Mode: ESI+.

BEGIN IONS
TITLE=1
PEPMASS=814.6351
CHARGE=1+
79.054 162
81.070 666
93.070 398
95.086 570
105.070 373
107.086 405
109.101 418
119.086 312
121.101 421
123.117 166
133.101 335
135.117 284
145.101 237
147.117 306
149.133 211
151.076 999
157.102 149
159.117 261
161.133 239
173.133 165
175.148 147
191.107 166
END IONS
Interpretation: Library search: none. No formula scored well. Small ions: 173.133 C13H17+, 161.133 C12H17+, 159.117 C12H15+, 157.102 C12H13+, 149.133 C11H17+, 147.117 C11H15+, 145.101 C11H13+, 135.117 C10H15+, 133.101 C10H13+, 123.117 C9H15+, 121.101 C9H13+, 119.086 C9H11+, 109.101 C8H13+, 107.086 C8H11+, 105.070 C8H9+, 95.086 C7H11+, 93.070 C7H9+, 81.070 C6H9+, 79.054 C6H7+. Elutes at 7.3 min.

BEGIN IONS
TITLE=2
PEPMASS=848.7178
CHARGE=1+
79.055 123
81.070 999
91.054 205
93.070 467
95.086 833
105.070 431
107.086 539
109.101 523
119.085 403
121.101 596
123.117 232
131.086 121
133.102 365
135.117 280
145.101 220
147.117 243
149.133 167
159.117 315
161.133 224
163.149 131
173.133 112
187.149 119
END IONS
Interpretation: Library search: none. No formula scored well. Small ions: 173.133 C13H17+, 163.149 C12H19+, 161.133 C12H17+, 159.117 C12H15+, 149.133 C11H17+, 147.117 C11H15+, 145.101 C11H13+, 135.117 C10H15+, 133.102 C10H13+, 131.086 C10H11+, 123.117 C9H15+, 121.101 C9H13+, 119.085 C9H11+, 109.101 C8H13+, 107.086 C8H11+, 105.070 C8H9+, 95.086 C7H11+, 93.070 C7H9+, 91.054 C7H7+, 81.070 C6H9+, 79.055 C6H7+. Elutes at 7.3 min.

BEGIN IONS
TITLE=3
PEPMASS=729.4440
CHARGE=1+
79.054 242 C6H7+
81.070 370 C6H9+
83.085 67 C6H11+
91.054 52 C7H7+
93.070 288 C7H9+
95.085 377 C7H11+
107.086 61 C8H11+
109.101 208 C8H13+
113.000 84
114.024 62
119.085 63 C9H11+
121.101 81 C9H13+
133.102 81 C10H13+
134.982 242 CH5NaO4P+
135.117 85 C10H15+
169.026 232
375.433 63
417.735 58
478.877 57
573.490 786 C37H65O4+
601.518 999
618.457 307
END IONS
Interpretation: Tentative composition C40H67NaO8P+. Another ion of the same compound would help confirm this. Elutes at 7.3 min.

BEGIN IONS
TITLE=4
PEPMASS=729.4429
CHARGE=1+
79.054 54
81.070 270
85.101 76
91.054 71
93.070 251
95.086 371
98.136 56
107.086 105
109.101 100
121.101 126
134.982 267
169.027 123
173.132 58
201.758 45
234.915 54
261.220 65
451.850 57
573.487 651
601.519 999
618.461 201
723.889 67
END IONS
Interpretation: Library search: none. No formula scored well. Small ions: 173.132 C13H17+, 121.101 C9H13+, 109.101 C8H13+, 107.086 C8H11+, 95.086 C7H11+, 93.070 C7H9+, 91.054 C7H7+, 85.101 C6H13+, 81.070 C6H9+, 79.054 C6H7+. Elutes at 7.3 min.

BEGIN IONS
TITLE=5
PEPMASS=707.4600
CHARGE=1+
81.070 105 C6H9+
88.903 43
93.070 66 C7H9+
95.086 211 C7H11+
109.101 80 C8H13+
121.101 70 C9H13+
133.102 50 C10H13+
134.982 869 CH5NaO4P+
135.117 46 C10H15+
286.293 49
573.489 231 C37H65O4+
578.518 221
595.471 999
707.461 253 C38H69NaO8P+ (precursor)
END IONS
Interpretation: Ion C38H69NaO8P+, likely [M+Na]+ of C38H69O8P; structure open. Elutes at 7.3 min.
Candidates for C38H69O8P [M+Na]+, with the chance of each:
- CCC=CCC=CCC=CCCCCCCCC(=O)OC(COC(=O)CCCCCCCCCCCCCCC)COP(=O)(O)OC 0.30
- CCC=CCC=CCC=CCCCCCCCC(=O)OCC(COP(=O)(O)OC)OC(=O)CCCCCCCCCCCCCCC (in silico) 0.04
- CCCCC=CCC=CCCCCCCCC(=O)OC(COC(=O)CCCCCCCC=CCCCCCCC)COP(=O)(O)OC 0.03
- other 0.63

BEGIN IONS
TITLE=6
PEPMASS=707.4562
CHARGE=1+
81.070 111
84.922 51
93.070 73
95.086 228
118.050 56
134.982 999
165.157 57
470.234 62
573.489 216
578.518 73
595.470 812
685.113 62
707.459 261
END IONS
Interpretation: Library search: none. No formula scored well. Small ions: 118.050 C4H8NO3+, 95.086 C7H11+, 93.070 C7H9+, 81.070 C6H9+. Elutes at 7.3 min.

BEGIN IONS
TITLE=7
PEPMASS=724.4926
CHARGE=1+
79.054 263 C6H7+
81.070 257 C6H9+
91.054 143 C7H7+
93.070 354 C7H9+
95.086 242 C7H11+
105.070 89 C8H9+
107.085 214 C8H11+
109.101 47 C8H13+
119.086 100 C9H11+
121.101 269 C9H13+
131.086 42 C10H11+
133.101 105 C10H13+
135.117 113 C10H15+
145.101 47 C11H13+
169.026 87
335.259 51 C21H35O3+
595.473 999
END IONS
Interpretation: Tentative composition C38H72NNaO8P+. Another ion of the same compound would help confirm this. Elutes at 7.4 min.

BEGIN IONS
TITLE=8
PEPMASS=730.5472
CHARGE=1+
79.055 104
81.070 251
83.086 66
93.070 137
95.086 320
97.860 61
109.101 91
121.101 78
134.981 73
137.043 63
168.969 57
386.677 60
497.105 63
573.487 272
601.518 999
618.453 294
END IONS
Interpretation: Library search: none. No formula scored well. Small ions: 121.101 C9H13+, 109.101 C8H13+, 95.086 C7H11+, 93.070 C7H9+, 83.086 C6H11+, 81.070 C6H9+, 79.055 C6H7+. Elutes at 7.4 min.

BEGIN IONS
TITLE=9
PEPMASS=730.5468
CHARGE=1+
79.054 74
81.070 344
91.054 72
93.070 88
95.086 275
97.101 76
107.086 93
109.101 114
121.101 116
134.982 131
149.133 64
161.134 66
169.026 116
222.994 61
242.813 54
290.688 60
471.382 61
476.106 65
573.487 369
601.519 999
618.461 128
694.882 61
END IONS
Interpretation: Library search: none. No formula scored well. Small ions: 121.101 C9H13+, 109.101 C8H13+, 107.086 C8H11+, 97.101 C7H13+, 95.086 C7H11+, 93.070 C7H9+, 91.054 C7H7+, 81.070 C6H9+, 79.054 C6H7+. Elutes at 7.5 min.

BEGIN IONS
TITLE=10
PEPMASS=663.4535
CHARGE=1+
327.078 265 C18H16O4P+
383.142 401 C22H24O4P+
439.203 491 C26H32O4P+
495.266 999 C30H40O4P+
551.329 508 C34H48O4P+
607.390 225 C38H56O4P+
END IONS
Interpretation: Likely Tris(2,4-di-tert-butylphenyl)phosphate, CC(C)(C)c1ccc(OP(=O)(Oc2ccc(C(C)(C)C)cc2C(C)(C)C)Oc2ccc(C(C)(C)C)cc2C(C)(C)C)c(C(C)(C)C)c1 (C42H63O4P, [M+H]+). Class: Organic phosphoric acids and derivatives. Elutes at 7.5 min.
Candidates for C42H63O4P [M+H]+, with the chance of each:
- Tris(2,4-di-tert-butylphenyl)phosphate, CC(C)(C)c1ccc(OP(=O)(Oc2ccc(C(C)(C)C)cc2C(C)(C)C)Oc2ccc(C(C)(C)C)cc2C(C)(C)C)c(C(C)(C)C)c1 0.77
- tris(3,5-ditert-butylphenyl) phosphate, CC(C)(C)c1cc(OP(=O)(Oc2cc(C(C)(C)C)cc(C(C)(C)C)c2)Oc2cc(C(C)(C)C)cc(C(C)(C)C)c2)cc(C(C)(C)C)c1 0.04
- other 0.19

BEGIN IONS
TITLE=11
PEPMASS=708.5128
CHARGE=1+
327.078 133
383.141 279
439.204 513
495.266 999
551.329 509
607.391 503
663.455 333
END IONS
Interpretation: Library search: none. Tentative formulas, best first: C44H71NO4P+ (score 0.13, explains 97%). Neutral losses: C2H7N to 663.455. Elutes at 7.5 min.

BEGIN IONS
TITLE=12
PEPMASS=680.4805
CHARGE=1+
327.078 173 C18H16O4P+
383.141 382 C22H24O4P+
439.203 597 C26H32O4P+
495.266 999 C30H40O4P+
551.329 534 C34H48O4P+
607.391 545 C38H56O4P+
663.454 285 C42H64O4P+
END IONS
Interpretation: Likely Tris(2,4-di-tert-butylphenyl)phosphate, CC(C)(C)c1ccc(OP(=O)(Oc2ccc(C(C)(C)C)cc2C(C)(C)C)Oc2ccc(C(C)(C)C)cc2C(C)(C)C)c(C(C)(C)C)c1 (C42H63O4P, [M+NH4]+). Elutes at 7.6 min.
Candidates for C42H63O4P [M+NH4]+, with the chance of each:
- Tris(2,4-di-tert-butylphenyl)phosphate, CC(C)(C)c1ccc(OP(=O)(Oc2ccc(C(C)(C)C)cc2C(C)(C)C)Oc2ccc(C(C)(C)C)cc2C(C)(C)C)c(C(C)(C)C)c1 0.84
- other 0.16

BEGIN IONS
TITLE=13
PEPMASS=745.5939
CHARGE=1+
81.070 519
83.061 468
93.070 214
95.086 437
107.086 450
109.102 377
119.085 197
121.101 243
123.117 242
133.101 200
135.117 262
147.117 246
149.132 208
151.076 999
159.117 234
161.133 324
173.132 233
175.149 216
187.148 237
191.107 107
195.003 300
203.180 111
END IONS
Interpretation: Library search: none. Tentative formulas, best first: C41H81N2O9+ (score 0.65, explains 96%). Assuming C41H81N2O9+: fragment formulas: 203.180 C15H23+, 191.107 C12H15O2+, 187.148 C14H19+, 175.149 C13H19+, 173.132 C13H17+, 161.133 C12H17+, 159.117 C12H15+, 151.076 C9H11O2+, 149.132 C11H17+, 147.117 C11H15+, 135.117 C10H15+, 133.101 C10H13+, 123.117 C9H15+, 121.101 C9H13+, 119.085 C9H11+, 109.102 C8H13+, 107.086 C8H11+, 95.086 C7H11+, 93.070 C7H9+, 83.061 C4H7N2+, 81.070 C6H9+. Elutes at 7.6 min.

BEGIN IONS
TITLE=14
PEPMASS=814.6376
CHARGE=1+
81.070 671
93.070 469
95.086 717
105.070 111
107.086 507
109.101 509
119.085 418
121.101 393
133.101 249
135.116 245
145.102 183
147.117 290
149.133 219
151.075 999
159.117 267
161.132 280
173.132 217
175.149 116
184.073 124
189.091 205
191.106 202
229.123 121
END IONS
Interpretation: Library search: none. No formula scored well. Small ions: 173.132 C13H17+, 161.132 C12H17+, 159.117 C12H15+, 149.133 C11H17+, 147.117 C11H15+, 145.102 C11H13+, 135.116 C10H15+, 133.101 C10H13+, 121.101 C9H13+, 119.085 C9H11+, 109.101 C8H13+, 107.086 C8H11+, 105.070 C8H9+, 95.086 C7H11+, 93.070 C7H9+, 81.070 C6H9+. Elutes at 7.6 min.

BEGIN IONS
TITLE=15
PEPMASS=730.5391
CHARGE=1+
79.055 122 C6H7+
81.070 485 C6H9+
83.085 72 C6H11+
85.101 71 C6H13+
91.054 104 C7H7+
93.070 425 C7H9+
95.086 519 C7H11+
97.101 85 C7H13+
105.070 83 C8H9+
107.086 225 C8H11+
109.101 314 C8H13+
119.086 195 C9H11+
121.101 201 C9H13+
123.116 82 C9H15+
133.101 86 C10H13+
134.982 177
135.117 217 C10H15+
169.026 202 C4H10O5P+
261.220 66
573.487 781 C37H65O4+
601.520 999 C39H69O4+
618.456 219
END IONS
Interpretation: Tentative composition C40H77NO8P+. Elutes at 7.6 min.

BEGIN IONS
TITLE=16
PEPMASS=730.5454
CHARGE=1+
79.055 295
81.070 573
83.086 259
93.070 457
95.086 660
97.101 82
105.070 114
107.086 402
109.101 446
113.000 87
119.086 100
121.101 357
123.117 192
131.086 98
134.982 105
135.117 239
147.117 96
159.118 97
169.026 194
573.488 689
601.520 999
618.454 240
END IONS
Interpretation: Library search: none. Tentative formulas, best first: C40H76NO10+ (score 0.26, explains 88%). Small ions: 159.118 C12H15+, 147.117 C11H15+, 135.117 C10H15+, 131.086 C10H11+, 123.117 C9H15+, 121.101 C9H13+, 119.086 C9H11+, 109.101 C8H13+, 107.086 C8H11+, 105.070 C8H9+, 97.101 C7H13+, 95.086 C7H11+, 93.070 C7H9+, 83.086 C6H11+, 81.070 C6H9+, 79.055 C6H7+. Elutes at 7.7 min.

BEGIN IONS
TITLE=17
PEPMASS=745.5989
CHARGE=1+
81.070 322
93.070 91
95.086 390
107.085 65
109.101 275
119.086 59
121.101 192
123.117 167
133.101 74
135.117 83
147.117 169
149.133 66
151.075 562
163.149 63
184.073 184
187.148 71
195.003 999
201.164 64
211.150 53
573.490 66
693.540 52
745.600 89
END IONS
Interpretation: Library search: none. No formula scored well. Small ions: 163.149 C12H19+, 149.133 C11H17+, 147.117 C11H15+, 135.117 C10H15+, 133.101 C10H13+, 123.117 C9H15+, 121.101 C9H13+, 119.086 C9H11+, 109.101 C8H13+, 107.085 C8H11+, 95.086 C7H11+, 93.070 C7H9+, 81.070 C6H9+. Elutes at 7.7 min.

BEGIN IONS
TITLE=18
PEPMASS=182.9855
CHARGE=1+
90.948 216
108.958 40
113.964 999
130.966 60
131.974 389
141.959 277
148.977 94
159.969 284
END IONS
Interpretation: Likely inorganic or metal-containing ion. Elutes at 7.8 min.

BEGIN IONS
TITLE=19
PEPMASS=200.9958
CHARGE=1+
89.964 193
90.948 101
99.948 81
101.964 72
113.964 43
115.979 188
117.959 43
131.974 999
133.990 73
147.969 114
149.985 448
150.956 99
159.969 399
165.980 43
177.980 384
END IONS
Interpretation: Likely inorganic or metal-containing ion. Elutes at 7.8 min.

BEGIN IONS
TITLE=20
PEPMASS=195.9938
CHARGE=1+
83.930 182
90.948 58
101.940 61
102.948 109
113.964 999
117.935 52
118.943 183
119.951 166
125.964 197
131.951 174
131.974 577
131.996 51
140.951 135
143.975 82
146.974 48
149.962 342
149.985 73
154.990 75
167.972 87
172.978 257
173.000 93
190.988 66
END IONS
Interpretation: Likely inorganic or metal-containing ion. Elutes at 7.8 min.

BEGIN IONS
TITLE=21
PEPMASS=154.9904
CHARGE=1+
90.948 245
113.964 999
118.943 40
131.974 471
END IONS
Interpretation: Likely inorganic or metal-containing ion. Elutes at 7.9 min.

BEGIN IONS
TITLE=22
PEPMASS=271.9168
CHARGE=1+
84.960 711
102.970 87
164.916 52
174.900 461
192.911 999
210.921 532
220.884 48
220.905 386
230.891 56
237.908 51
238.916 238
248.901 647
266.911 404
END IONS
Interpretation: Likely inorganic or metal-containing ion. Elutes at 7.9 min.

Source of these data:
Sample origin: Cucumis melo (melon)
MS platform: Q Exactive
Sample metadata: time: 5 days; material: leaves; treatment: Bacillus subtilis 3610 alone
Title: bacterized leaves
MassIVE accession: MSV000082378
